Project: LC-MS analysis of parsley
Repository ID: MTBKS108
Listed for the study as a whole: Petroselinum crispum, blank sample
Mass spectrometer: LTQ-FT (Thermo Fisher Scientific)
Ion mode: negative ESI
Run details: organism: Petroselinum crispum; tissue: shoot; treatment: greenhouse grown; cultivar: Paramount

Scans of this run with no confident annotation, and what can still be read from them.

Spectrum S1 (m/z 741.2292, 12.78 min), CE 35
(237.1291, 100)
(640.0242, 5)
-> Ranked ion formulas (unconfirmed): C39H37N2O13-, score 0.12.

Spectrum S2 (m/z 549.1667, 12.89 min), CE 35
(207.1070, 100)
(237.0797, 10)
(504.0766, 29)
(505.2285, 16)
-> Ion formula probably C19H33O18-. This scan alone may not settle the call. Much of the strong signal is not assigned to this ion.

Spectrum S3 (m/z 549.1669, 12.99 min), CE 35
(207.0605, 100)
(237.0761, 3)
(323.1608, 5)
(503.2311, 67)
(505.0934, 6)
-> Ion formula probably C19H33O18-. This scan alone may not settle the call. Much of the strong signal is not assigned to this ion.

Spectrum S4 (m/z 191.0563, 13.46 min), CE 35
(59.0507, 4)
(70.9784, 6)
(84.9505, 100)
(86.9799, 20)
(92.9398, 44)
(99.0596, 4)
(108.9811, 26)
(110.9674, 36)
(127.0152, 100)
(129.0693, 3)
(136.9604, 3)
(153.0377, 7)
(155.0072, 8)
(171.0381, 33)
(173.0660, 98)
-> Ion formula probably C7H11O6-. This scan alone may not settle the call. Much of the strong signal is not assigned to this ion.

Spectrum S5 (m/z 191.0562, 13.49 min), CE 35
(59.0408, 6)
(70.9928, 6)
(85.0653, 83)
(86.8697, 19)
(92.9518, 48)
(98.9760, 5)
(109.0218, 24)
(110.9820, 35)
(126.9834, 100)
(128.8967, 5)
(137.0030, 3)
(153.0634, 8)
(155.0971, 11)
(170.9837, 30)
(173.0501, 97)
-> Likely formula C7H12O6 ([M-H]-, ion C7H11O6-). Much of the strong signal is not assigned to this ion.

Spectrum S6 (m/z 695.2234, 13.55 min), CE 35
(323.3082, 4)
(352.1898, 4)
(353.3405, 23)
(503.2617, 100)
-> Ranked ion formulas (unconfirmed): C23H44N4O16PS-, score 0.29.

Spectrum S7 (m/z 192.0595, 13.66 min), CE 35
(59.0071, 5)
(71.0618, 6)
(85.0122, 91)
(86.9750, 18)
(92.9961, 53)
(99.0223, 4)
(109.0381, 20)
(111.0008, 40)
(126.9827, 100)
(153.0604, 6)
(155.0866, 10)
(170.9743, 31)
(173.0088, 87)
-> Ion formula probably C7H11O6-. What was isolated is the M+1 isotope of that ion.

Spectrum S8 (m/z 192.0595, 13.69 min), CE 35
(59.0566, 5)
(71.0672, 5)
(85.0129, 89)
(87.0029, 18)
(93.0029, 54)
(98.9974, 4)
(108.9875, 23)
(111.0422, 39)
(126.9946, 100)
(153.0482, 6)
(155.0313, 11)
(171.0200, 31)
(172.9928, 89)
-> Ion formula probably C7H11O6-. What was isolated is the M+1 isotope of that ion.

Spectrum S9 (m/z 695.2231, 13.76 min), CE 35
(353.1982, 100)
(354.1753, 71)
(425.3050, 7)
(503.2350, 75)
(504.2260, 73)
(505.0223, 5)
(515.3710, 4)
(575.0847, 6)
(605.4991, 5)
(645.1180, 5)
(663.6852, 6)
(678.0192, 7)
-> Ranked ion formulas (unconfirmed): C38H35N2O11-, score 0.09.

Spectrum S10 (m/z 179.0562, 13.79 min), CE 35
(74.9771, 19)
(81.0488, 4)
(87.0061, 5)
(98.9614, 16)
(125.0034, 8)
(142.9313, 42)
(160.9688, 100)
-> Ion formula probably C6H11O6-. Much of the strong signal is not assigned to this ion.

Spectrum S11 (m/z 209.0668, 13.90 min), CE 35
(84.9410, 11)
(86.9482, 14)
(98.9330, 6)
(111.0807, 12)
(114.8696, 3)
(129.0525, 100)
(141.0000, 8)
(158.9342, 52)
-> Ion formula probably C7H13O7-. This scan alone may not settle the call. Much of the strong signal is not assigned to this ion.

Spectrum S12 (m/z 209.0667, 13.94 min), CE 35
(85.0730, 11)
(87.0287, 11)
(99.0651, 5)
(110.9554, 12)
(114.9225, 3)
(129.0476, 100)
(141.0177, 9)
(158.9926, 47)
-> Ion formula probably C7H13O7-. This scan alone may not settle the call. Much of the strong signal is not assigned to this ion.

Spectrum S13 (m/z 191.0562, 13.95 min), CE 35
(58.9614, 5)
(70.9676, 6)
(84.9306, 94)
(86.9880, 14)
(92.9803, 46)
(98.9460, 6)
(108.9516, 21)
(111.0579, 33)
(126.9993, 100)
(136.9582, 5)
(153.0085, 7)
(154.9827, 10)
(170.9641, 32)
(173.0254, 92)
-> Ion formula probably C7H11O6-. This scan alone may not settle the call. Much of the strong signal is not assigned to this ion.

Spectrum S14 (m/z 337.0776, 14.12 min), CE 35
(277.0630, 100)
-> Ion formula probably C12H17O11-. This scan alone may not settle the call. Much of the strong signal is not assigned to this ion.

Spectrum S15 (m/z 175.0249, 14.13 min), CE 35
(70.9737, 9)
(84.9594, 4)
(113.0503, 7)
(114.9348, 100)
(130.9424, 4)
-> Ion formula probably C6H7O6-. This scan alone may not settle the call. Much of the strong signal is not assigned to this ion.
